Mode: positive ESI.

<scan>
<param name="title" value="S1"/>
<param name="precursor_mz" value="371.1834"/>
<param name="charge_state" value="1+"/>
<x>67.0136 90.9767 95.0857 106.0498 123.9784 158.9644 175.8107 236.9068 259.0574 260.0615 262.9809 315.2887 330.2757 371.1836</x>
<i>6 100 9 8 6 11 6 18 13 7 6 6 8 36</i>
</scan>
The ion is C20H28NaO5+. This ion alone may not settle the call. Some main peaks are unassigned, so the spectrum may be mixed. Retention time: 362 s.

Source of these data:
Organism: Homo sapiens
Acquired on: Q Exactive
Study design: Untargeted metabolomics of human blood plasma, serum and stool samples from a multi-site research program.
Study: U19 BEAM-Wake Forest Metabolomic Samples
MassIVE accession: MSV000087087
